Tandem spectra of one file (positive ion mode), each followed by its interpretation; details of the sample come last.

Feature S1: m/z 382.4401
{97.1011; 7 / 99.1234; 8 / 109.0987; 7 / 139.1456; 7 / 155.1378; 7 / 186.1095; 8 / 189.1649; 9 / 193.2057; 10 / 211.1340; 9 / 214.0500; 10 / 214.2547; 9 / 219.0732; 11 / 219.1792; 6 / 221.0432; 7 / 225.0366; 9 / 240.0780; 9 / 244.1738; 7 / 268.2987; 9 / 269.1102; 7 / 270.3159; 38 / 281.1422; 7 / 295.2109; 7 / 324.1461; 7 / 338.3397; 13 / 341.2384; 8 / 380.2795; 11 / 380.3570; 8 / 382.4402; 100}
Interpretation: Best ion formula, uncertain: C26H56N+. RT = 451 s

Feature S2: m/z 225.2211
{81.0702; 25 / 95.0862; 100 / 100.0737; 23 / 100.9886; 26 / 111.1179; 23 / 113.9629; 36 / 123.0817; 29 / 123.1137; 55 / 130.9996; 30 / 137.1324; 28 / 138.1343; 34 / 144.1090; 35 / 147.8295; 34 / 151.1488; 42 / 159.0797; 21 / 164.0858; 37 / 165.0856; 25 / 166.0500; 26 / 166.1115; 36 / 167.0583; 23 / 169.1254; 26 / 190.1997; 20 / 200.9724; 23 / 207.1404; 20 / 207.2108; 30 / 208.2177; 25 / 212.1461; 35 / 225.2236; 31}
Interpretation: Best ion formula, uncertain: C15H29O+. Much of the strong signal is not assigned to this ion. RT = 450 s

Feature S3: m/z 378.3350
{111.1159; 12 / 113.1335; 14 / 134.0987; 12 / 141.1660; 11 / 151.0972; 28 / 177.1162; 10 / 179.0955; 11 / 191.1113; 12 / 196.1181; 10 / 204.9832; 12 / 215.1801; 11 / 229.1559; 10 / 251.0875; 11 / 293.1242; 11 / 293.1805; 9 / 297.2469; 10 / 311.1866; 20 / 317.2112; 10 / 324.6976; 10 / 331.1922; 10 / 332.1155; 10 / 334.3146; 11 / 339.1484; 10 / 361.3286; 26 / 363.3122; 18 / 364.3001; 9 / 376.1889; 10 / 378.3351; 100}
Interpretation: The ion is C22H45NNaO2+. Another ion of the same compound would help confirm this. RT = 447 s

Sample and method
Source: Homo sapiens
Mass spectrometer: maXis
Preparation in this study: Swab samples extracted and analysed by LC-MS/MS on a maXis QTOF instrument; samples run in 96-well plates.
Sample metadata: material: skin of right hand
Data set: Amazon skin and environmental samples
MassIVE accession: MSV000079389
